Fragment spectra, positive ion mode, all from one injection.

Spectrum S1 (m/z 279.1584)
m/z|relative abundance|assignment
220.9703|0.05|
196.9284|0.03|
149.0231|1.00|C8H5O3+
138.9679|0.02|
Assignment: Ion C16H23O4+, likely [M+H]+ of C16H22O4; structure open. It comes off at 292 s.
Candidates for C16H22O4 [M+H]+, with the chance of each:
Dibutyl phthalate, CCCCOC(=O)c1ccccc1C(=O)OCCCC: 0.30
Diisobutyl phthalate, CC(C)COC(=O)c1ccccc1C(=O)OCC(C)C: 0.11
MEHP, CCCCC(CC)COC(=O)c1ccccc1C(=O)O: 0.08
Octyl hydrogen phthalate, CCCCCCCCOC(=O)c1ccccc1C(=O)O: 0.05
not listed: 0.46

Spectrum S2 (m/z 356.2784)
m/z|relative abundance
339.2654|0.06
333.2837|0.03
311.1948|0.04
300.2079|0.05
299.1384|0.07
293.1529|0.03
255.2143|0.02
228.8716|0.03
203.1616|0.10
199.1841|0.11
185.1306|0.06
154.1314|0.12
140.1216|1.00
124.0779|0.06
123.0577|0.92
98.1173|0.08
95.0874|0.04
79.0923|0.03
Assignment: Tentative composition C20H38NO4+. A better scan would help confirm this. Some main peaks are unassigned, so the spectrum may be mixed. It comes off at 298 s.

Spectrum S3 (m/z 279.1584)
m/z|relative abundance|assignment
261.2207|0.04|
220.9697|0.07|
196.9272|0.04|
162.1432|0.02|
149.0232|1.00|C8H5O3+
Assignment: Ion C16H23O4+, likely [M+H]+ of C16H22O4; structure open. Likely class: Benzene and substituted derivatives. It comes off at 303 s.
Candidates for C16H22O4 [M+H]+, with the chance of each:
Dibutyl phthalate, CCCCOC(=O)c1ccccc1C(=O)OCCCC: 0.30
Diisobutyl phthalate, CC(C)COC(=O)c1ccccc1C(=O)OCC(C)C: 0.11
MEHP, CCCCC(CC)COC(=O)c1ccccc1C(=O)O: 0.08
Octyl hydrogen phthalate, CCCCCCCCOC(=O)c1ccccc1C(=O)O: 0.05
not listed: 0.46

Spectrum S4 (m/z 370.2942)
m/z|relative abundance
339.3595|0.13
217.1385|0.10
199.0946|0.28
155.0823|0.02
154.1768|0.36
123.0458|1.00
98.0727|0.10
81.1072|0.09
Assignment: Tentative composition C21H40NO4+. A better scan would help confirm this. Some main peaks are unassigned, so the spectrum may be mixed. It comes off at 308 s.

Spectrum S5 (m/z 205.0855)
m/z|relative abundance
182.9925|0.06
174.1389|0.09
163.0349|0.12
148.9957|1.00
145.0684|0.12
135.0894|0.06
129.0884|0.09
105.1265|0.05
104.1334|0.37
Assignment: Tentative composition C12H13O3+. A better scan would help confirm this. Some main peaks are unassigned, so the spectrum may be mixed. It comes off at 311 s.

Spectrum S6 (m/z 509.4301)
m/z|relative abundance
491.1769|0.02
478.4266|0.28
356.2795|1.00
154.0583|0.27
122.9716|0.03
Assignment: Formula candidates: C30H57N2O4+ 0.54. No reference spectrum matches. It comes off at 314 s.

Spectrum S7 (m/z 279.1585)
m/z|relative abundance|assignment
220.9708|0.06|
158.9029|0.03|
149.0231|1.00|C8H5O3+
Assignment: Ion C16H23O4+, likely [M+H]+ of C16H22O4; structure open. Likely class: Benzene and substituted derivatives. It comes off at 314 s.
Candidates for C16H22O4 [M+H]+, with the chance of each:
Dibutyl phthalate, CCCCOC(=O)c1ccccc1C(=O)OCCCC: 0.30
Diisobutyl phthalate, CC(C)COC(=O)c1ccccc1C(=O)OCC(C)C: 0.11
MEHP, CCCCC(CC)COC(=O)c1ccccc1C(=O)O: 0.08
Octyl hydrogen phthalate, CCCCCCCCOC(=O)c1ccccc1C(=O)O: 0.05
not listed: 0.46

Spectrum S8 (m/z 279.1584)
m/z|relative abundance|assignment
220.9713|0.07|
196.9257|0.02|
158.9031|0.03|
149.0231|1.00|C8H5O3+
Assignment: Ion C16H23O4+, likely [M+H]+ of C16H22O4; structure open. Likely class: Benzene and substituted derivatives. It comes off at 324 s.
Candidates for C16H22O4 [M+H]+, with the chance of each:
Dibutyl phthalate, CCCCOC(=O)c1ccccc1C(=O)OCCCC: 0.30
Diisobutyl phthalate, CC(C)COC(=O)c1ccccc1C(=O)OCC(C)C: 0.11
MEHP, CCCCC(CC)COC(=O)c1ccccc1C(=O)O: 0.08
Octyl hydrogen phthalate, CCCCCCCCOC(=O)c1ccccc1C(=O)O: 0.05
not listed: 0.46

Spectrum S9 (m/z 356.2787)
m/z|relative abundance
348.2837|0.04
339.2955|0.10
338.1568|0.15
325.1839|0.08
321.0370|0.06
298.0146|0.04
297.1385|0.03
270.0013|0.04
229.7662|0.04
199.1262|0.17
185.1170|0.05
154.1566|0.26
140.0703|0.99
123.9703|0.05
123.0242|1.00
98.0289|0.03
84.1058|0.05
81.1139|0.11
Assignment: Tentative composition C20H38NO4+. It comes off at 330 s.

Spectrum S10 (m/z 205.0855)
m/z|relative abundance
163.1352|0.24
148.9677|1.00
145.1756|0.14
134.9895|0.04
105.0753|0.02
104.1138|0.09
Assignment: Tentative composition C12H13O3+. A better scan would help confirm this. Some main peaks are unassigned, so the spectrum may be mixed. It comes off at 332 s.

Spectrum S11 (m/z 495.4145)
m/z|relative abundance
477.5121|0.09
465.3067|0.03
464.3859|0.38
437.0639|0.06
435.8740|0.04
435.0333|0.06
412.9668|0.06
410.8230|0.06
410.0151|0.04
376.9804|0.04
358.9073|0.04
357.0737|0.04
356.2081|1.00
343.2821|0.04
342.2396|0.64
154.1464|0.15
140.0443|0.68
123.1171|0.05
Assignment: By mass alone: 140.0443 C5H6N3O2+, 123.1171 C9H15+. Formula: undetermined. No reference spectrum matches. It comes off at 333 s.

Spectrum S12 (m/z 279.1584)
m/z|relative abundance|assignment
220.9709|0.05|
149.0231|1.00|C8H5O3+
Assignment: Ion C16H23O4+, likely [M+H]+ of C16H22O4; structure open. It comes off at 335 s.
Candidates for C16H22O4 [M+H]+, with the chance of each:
Diisobutyl phthalate, CC(C)COC(=O)c1ccccc1C(=O)OCC(C)C: 0.26
Dibutyl phthalate, CCCCOC(=O)c1ccccc1C(=O)OCCCC: 0.07
Octyl hydrogen phthalate, CCCCCCCCOC(=O)c1ccccc1C(=O)O: 0.06
not listed: 0.61

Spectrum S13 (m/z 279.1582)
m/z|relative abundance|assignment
220.9716|0.04|
149.0232|1.00|C8H5O3+
Assignment: Ion C16H23O4+, likely [M+H]+ of C16H22O4; structure open. It comes off at 346 s.
Candidates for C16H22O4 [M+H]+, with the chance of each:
Dibutyl phthalate, CCCCOC(=O)c1ccccc1C(=O)OCCCC: 0.26
Diisobutyl phthalate, CC(C)COC(=O)c1ccccc1C(=O)OCC(C)C: 0.06
Octyl hydrogen phthalate, CCCCCCCCOC(=O)c1ccccc1C(=O)O: 0.06
not listed: 0.62

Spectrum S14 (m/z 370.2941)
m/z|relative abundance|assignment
339.2380|0.06|
218.8096|0.03|
217.1302|0.06|
199.0772|0.21|
154.1134|0.33|
123.0440|1.00|C7H7O2+
98.0618|0.11|
81.0959|0.07|
Assignment: Tentative composition C21H40NO4+. A better scan would help confirm this. It comes off at 350 s.

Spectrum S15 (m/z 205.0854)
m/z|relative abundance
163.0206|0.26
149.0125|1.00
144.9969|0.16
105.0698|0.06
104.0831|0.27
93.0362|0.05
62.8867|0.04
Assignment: Composition C12H13O3+; not identified further. A better scan would help confirm this. Some main peaks are unassigned, so the spectrum may be mixed. It comes off at 353 s.

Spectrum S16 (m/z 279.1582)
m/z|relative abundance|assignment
220.9703|0.10|
205.2136|0.03|
154.9520|0.03|
149.0230|1.00|C8H5O3+
Assignment: Ion C16H23O4+, likely [M+H]+ of C16H22O4; structure open. Likely class: Benzene and substituted derivatives. It comes off at 356 s.
Candidates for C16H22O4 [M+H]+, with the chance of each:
Diisobutyl phthalate, CC(C)COC(=O)c1ccccc1C(=O)OCC(C)C: 0.26
Dibutyl phthalate, CCCCOC(=O)c1ccccc1C(=O)OCCCC: 0.07
Octyl hydrogen phthalate, CCCCCCCCOC(=O)c1ccccc1C(=O)O: 0.06
not listed: 0.61

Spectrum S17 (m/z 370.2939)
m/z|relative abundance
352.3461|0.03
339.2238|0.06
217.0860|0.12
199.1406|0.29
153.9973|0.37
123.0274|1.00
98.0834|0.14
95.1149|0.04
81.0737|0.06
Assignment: Tentative composition C21H40NO4+. A better scan would help confirm this. Some main peaks are unassigned, so the spectrum may be mixed. It comes off at 361 s.

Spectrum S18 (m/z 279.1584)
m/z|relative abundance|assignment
220.9705|0.03|
149.0232|1.00|C8H5O3+
Assignment: Ion C16H23O4+, likely [M+H]+ of C16H22O4; structure open. Likely class: Benzene and substituted derivatives. It comes off at 367 s.
Candidates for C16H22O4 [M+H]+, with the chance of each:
Diisobutyl phthalate, CC(C)COC(=O)c1ccccc1C(=O)OCC(C)C: 0.25
Dibutyl phthalate, CCCCOC(=O)c1ccccc1C(=O)OCCCC: 0.06
Octyl hydrogen phthalate, CCCCCCCCOC(=O)c1ccccc1C(=O)O: 0.06
not listed: 0.63

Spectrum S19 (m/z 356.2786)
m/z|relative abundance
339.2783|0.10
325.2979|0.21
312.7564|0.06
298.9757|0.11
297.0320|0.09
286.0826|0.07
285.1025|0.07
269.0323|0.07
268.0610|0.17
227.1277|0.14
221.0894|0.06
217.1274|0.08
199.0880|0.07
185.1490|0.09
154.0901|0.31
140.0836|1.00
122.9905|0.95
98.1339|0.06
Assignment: Tentative composition C20H38NO4+. Some main peaks are unassigned, so the spectrum may be mixed. It comes off at 372 s.

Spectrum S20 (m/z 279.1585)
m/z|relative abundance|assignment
220.9719|0.03|
149.0231|1.00|C8H5O3+
Assignment: Ion C16H23O4+, likely [M+H]+ of C16H22O4; structure open. Likely class: Benzene and substituted derivatives. It comes off at 377 s.
Candidates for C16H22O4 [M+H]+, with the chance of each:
Dibutyl phthalate, CCCCOC(=O)c1ccccc1C(=O)OCCCC: 0.26
Diisobutyl phthalate, CC(C)COC(=O)c1ccccc1C(=O)OCC(C)C: 0.07
Octyl hydrogen phthalate, CCCCCCCCOC(=O)c1ccccc1C(=O)O: 0.07
not listed: 0.60

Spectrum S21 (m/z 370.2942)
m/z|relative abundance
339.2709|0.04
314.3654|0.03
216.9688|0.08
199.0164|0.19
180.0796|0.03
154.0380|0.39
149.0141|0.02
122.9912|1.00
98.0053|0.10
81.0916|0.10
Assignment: Tentative composition C21H40NO4+. A better scan would help confirm this. Some main peaks are unassigned, so the spectrum may be mixed. It comes off at 381 s.

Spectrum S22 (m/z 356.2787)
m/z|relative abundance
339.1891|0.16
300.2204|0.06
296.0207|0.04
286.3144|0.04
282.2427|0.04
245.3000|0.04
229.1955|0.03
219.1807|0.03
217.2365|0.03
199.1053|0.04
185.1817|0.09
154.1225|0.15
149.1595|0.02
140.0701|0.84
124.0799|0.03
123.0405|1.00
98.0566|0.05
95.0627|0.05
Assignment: Tentative composition C20H38NO4+. It comes off at 393 s.

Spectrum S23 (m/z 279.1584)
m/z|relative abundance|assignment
220.9700|0.04|
149.0232|1.00|C8H5O3+
Assignment: Ion C16H23O4+, likely [M+H]+ of C16H22O4; structure open. Likely class: Benzene and substituted derivatives. It comes off at 395 s.
Candidates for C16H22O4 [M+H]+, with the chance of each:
Diisobutyl phthalate, CC(C)COC(=O)c1ccccc1C(=O)OCC(C)C: 0.26
Dibutyl phthalate, CCCCOC(=O)c1ccccc1C(=O)OCCCC: 0.06
Octyl hydrogen phthalate, CCCCCCCCOC(=O)c1ccccc1C(=O)O: 0.06
not listed: 0.62

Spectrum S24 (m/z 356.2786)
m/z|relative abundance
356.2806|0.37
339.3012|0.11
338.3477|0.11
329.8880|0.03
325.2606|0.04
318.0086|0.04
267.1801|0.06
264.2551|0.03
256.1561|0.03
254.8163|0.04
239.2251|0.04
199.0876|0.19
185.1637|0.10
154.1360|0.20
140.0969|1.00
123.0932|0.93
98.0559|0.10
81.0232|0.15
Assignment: Tentative composition C20H38NO4+. A better scan would help confirm this. Some main peaks are unassigned, so the spectrum may be mixed. It comes off at 403 s.

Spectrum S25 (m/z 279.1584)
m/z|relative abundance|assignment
220.9692|0.02|
149.0231|1.00|C8H5O3+
Assignment: Ion C16H23O4+, likely [M+H]+ of C16H22O4; structure open. Likely class: Benzene and substituted derivatives. It comes off at 405 s.
Candidates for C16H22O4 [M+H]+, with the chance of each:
Dibutyl phthalate, CCCCOC(=O)c1ccccc1C(=O)OCCCC: 0.30
Diisobutyl phthalate, CC(C)COC(=O)c1ccccc1C(=O)OCC(C)C: 0.11
MEHP, CCCCC(CC)COC(=O)c1ccccc1C(=O)O: 0.08
Octyl hydrogen phthalate, CCCCCCCCOC(=O)c1ccccc1C(=O)O: 0.05
not listed: 0.46

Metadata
Instrument: LTQ Velos ETD
Run type: blank
Method: LC-MS/MS lipidomics positive mode
Study: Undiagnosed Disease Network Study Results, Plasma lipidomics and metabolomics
